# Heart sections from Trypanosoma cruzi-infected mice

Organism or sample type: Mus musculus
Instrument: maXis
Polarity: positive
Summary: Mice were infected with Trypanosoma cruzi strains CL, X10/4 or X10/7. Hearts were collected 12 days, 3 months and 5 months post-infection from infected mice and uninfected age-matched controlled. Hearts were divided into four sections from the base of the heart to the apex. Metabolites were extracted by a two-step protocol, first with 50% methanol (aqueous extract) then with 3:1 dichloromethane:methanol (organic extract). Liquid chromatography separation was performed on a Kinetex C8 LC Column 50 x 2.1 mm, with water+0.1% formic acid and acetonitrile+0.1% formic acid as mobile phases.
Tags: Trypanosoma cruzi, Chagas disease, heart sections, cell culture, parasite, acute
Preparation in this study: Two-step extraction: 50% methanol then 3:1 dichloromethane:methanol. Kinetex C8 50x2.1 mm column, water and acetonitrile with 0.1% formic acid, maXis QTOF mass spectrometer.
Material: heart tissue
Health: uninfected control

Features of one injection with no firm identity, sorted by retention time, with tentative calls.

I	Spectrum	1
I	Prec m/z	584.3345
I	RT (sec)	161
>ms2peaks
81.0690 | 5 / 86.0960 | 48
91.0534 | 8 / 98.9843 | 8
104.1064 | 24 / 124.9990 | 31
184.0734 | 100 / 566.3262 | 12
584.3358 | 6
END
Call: Best ion formula, uncertain: C30H51NO8P+.

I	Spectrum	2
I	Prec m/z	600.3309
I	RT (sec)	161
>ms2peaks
81.0684 | 6 = C6H9+ / 83.0867 | 5
84.0792 | 12 = C5H10N+ / 86.0957 | 39 = C5H12N+
91.0540 | 7 = C7H7+ / 97.0644 | 5 = C6H9O+
98.9844 | 4 = H4O4P+ / 104.1064 | 28 = C5H14NO+
107.0862 | 8 / 110.0714 | 4
120.0801 | 7 = C8H10N+ / 121.0621 | 4
123.0792 | 8 = C8H11O+ / 124.9977 | 27
184.0719 | 100 / 185.0756 | 7
207.1138 | 4 = C9H20O3P+ / 582.3259 | 4
597.3622 | 6 / 600.3322 | 5 = C30H51NO9P+ precursor
END
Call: Composition C30H51NO9P+; not identified further. Class: Glycerophospholipids. This scan alone may not settle the call.

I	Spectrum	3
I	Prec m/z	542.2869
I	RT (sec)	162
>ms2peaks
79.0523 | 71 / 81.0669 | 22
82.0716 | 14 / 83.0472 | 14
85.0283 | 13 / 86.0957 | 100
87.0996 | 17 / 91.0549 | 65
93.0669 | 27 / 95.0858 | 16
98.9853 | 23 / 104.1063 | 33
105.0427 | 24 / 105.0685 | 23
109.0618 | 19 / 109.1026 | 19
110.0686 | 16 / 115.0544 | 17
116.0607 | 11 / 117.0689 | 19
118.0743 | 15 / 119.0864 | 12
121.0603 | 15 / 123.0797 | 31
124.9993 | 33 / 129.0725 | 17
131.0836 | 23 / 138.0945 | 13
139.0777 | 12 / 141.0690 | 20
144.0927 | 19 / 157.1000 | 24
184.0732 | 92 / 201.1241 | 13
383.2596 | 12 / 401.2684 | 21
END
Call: By mass alone: 157.1000 C12H13+, 141.0690 C11H9+, 123.0797 C8H11O+, 117.0689 C9H9+, 105.0685 C8H9+, 104.1063 C5H14NO+, 86.0957 C5H12N+, 85.0283 C4H5O2+. No formula scored well. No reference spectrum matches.

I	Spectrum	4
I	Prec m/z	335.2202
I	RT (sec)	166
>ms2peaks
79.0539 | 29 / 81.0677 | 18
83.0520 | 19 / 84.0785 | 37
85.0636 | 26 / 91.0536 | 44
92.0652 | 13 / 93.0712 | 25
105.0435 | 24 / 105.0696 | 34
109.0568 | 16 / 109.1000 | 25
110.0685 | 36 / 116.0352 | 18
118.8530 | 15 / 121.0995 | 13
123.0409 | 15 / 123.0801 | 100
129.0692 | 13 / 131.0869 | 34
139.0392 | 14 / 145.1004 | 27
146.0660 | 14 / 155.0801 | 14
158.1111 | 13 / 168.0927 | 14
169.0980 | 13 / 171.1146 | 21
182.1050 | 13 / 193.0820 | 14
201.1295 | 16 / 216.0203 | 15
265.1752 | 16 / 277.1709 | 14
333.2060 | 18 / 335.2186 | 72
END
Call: Best ion formula, uncertain: C20H31O4+.

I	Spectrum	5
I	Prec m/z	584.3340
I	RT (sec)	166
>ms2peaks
81.0694 | 5 = C6H9+ / 86.0955 | 46 = C5H12N+
91.0547 | 5 / 93.0690 | 5 = C7H9+
98.9841 | 9 = H4O4P+ / 104.1069 | 25 = C5H14NO+
124.9991 | 46 / 143.0092 | 4 = C2H8O5P+
184.0728 | 100 / 185.0737 | 7
584.3281 | 6 = C30H51NO8P+ precursor
END
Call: Tentatively the lipid LPC 22:6;O (C30H50NO8P, [M+H]+).

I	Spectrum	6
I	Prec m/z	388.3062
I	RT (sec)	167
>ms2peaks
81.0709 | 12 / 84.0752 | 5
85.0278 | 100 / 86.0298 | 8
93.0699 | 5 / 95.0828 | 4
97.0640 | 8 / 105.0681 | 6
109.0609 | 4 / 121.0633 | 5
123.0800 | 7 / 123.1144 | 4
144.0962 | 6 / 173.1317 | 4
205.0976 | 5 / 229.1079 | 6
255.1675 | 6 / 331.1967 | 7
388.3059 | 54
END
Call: By mass alone: 123.0800 C8H11O+, 97.0640 C6H9O+, 93.0699 C7H9+, 85.0278 C4H5O2+. Formula candidates: C21H42NO5+ (score 0.27, explains 36%). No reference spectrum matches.

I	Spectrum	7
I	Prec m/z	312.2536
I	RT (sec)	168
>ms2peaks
79.0547 | 29 = C6H7+ / 80.0463 | 8
81.0331 | 9 = C5H5O+ / 81.0443 | 11
81.0688 | 44 = C6H9+ / 84.0813 | 11
91.0526 | 8 / 92.0480 | 67
93.0539 | 9 / 93.0703 | 27 = C7H9+
95.0847 | 28 = C7H11+ / 97.0664 | 8
99.0494 | 8 / 107.0867 | 18
108.0438 | 100 / 108.0842 | 9
110.0637 | 19 / 123.0779 | 14
127.0535 | 8 = C10H7+ / 145.1001 | 15 = C11H13+
154.0610 | 13 = C8H10O3+• / 156.0109 | 17
156.0744 | 91 / 163.1188 | 8
165.1241 | 10 / 167.0901 | 9
173.0555 | 13 / 191.1400 | 9
218.0255 | 9 / 230.0755 | 8
247.2075 | 10 / 261.2242 | 11
277.2133 | 28 = C18H29O2+ / 278.2194 | 8
279.2357 | 8 / 295.2267 | 26
END
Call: Composition C18H34NO3+; not identified further. This scan alone may not settle the call.

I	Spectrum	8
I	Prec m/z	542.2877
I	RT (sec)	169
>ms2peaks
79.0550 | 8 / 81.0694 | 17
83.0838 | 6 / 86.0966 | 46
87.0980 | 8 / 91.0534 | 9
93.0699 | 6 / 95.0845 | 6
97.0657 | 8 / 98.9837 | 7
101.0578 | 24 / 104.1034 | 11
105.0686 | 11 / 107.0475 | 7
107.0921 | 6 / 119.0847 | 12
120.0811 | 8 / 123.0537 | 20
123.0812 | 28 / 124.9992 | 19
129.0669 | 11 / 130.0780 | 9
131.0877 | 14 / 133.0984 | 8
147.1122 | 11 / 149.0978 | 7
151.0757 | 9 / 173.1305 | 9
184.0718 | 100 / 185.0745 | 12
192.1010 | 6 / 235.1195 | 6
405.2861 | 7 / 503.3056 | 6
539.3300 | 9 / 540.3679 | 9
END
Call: By mass alone: 147.1122 C6H15N2O2+, 119.0847 C9H11+, 105.0686 C8H9+, 95.0845 C7H11+, 93.0699 C7H9+, 91.0534 C7H7+, 86.0966 C5H12N+, 81.0694 C6H9+. No formula scored well. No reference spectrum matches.

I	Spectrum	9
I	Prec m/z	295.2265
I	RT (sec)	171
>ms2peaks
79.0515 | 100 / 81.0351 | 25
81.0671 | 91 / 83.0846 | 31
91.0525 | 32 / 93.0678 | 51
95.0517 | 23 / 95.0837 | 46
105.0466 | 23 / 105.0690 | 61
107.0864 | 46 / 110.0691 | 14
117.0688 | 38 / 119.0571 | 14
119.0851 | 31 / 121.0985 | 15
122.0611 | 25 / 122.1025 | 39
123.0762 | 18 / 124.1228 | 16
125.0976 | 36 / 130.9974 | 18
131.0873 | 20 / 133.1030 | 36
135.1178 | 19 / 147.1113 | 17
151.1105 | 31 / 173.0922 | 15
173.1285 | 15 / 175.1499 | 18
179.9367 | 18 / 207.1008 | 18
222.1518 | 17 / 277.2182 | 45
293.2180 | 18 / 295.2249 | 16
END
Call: By mass alone: 151.1105 C10H15O+, 119.0851 C9H11+, 105.0690 C8H9+, 83.0846 C6H11+. No formula scored well. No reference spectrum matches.

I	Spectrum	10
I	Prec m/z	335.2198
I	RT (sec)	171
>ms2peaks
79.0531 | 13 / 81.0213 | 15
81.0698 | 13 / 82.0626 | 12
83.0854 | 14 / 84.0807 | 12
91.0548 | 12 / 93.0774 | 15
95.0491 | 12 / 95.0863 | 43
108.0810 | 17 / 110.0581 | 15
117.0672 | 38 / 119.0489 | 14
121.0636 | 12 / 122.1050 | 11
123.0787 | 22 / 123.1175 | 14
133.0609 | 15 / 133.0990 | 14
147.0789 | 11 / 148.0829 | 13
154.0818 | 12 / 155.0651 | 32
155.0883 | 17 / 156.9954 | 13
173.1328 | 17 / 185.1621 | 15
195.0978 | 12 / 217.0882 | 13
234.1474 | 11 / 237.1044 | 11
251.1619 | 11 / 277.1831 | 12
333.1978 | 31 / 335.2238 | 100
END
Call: By mass alone: 95.0491 C6H7O+, 84.0807 C5H10N+, 83.0854 C6H11+, 81.0698 C6H9+, 79.0531 C6H7+. No formula scored well. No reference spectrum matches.

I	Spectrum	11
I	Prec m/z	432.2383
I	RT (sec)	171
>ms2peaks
81.0705 | 15 / 82.0391 | 8
85.0436 | 8 / 86.0959 | 12 = C5H12N+
94.9590 | 7 / 95.0851 | 11 = C7H11+
107.0852 | 63 = C8H11+ / 108.0969 | 7
117.0666 | 11 / 119.0640 | 9
119.0840 | 100 = C9H11+ / 120.0783 | 7
123.0536 | 16 / 123.0801 | 33 = C8H11O+
124.1125 | 7 / 124.9997 | 9
129.0527 | 7 / 132.0648 | 11 = C5H10NO3+
133.0610 | 7 / 135.0782 | 15
135.1185 | 15 / 136.0842 | 10
143.0871 | 7 / 144.0927 | 7
146.0609 | 14 / 154.0650 | 8 = C11H8N+
161.0465 | 7 / 177.1228 | 7
201.1181 | 7 / 216.1439 | 8
276.0382 | 8 / 317.1635 | 7
326.2772 | 8 / 361.1546 | 7
378.0232 | 10 / 430.2160 | 7
END
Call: Composition C24H34NO6+; not identified further. This scan alone may not settle the call.

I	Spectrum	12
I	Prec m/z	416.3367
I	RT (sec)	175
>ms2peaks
79.0533 | 13 = C6H7+ / 84.0809 | 11 = C5H10N+
85.0278 | 100 = C4H5O2+ / 91.0500 | 5
105.0705 | 19 / 106.0729 | 5
119.0855 | 14 = C9H11+ / 133.0654 | 43
134.0674 | 4 / 145.0496 | 5
184.0766 | 10 / 414.3188 | 6
416.3393 | 27 = C23H46NO5+ precursor
END
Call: C23H46NO5+; most likely C23H45NO5 as [M+H]+. No structure assigned. This scan alone may not settle the call.

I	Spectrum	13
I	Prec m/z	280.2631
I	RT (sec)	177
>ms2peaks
79.0544 | 29 = C6H7+ / 81.0688 | 100 = C6H9+
82.0701 | 14 / 83.0489 | 12 = C5H7O+
83.0849 | 39 = C6H11+ / 84.0823 | 6
86.0591 | 17 = C4H8NO+ / 91.0536 | 48 = C7H7+
93.0694 | 22 = C7H9+ / 95.0846 | 90 = C7H11+
96.0862 | 9 / 98.0960 | 10 = C6H12N+
100.0757 | 12 = C5H10NO+ / 105.0426 | 10
105.0691 | 16 = C8H9+ / 107.0847 | 17 = C8H11+
109.0640 | 7 = C7H9O+ / 109.1000 | 20 = C8H13+
121.1012 | 10 = C9H13+ / 123.1189 | 13
125.0942 | 6 / 133.0990 | 17
135.1148 | 18 / 142.1202 | 7
147.1166 | 14 = C11H15+ / 161.1328 | 7
163.1486 | 10 / 165.1591 | 7
181.1642 | 6 / 193.1568 | 7 = C13H21O+
219.2119 | 7 / 221.2297 | 7
245.2247 | 25 = C18H29+ / 263.2349 | 14 = C18H31O+
264.2393 | 8 / 280.2626 | 30 = C18H34NO+ precursor
END
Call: Composition C18H34NO+; not identified further.

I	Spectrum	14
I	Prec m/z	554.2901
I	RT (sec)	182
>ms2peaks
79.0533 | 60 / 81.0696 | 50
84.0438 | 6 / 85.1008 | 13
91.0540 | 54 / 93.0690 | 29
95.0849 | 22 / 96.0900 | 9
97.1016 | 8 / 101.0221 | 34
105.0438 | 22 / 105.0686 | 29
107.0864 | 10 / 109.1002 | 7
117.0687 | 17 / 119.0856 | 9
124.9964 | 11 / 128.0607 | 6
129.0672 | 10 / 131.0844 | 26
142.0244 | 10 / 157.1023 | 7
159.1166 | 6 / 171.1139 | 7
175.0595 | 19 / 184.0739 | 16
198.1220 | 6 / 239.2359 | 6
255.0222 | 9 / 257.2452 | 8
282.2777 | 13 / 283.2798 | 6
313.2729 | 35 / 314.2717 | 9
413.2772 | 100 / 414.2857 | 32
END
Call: By mass alone: 131.0844 C10H11+, 117.0687 C9H9+, 109.1002 C8H13+, 105.0686 C8H9+, 105.0438 C6H5N2+, 101.0221 C4H5O3+, 95.0849 C7H11+, 93.0690 C7H9+, 91.0540 C7H7+, 85.1008 C6H13+, 84.0438 C4H6NO+, 81.0696 C6H9+, 79.0533 C6H7+. No formula scored well. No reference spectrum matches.

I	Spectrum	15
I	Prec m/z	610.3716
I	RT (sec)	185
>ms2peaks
86.0960 | 35 = C5H12N+ / 124.9995 | 33
184.0726 | 100 / 185.0766 | 5
610.3713 | 6 = C29H57NO10P+ precursor
END
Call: Tentatively the lipid PC 21:1;O2 (C29H56NO10P, [M+H]+).
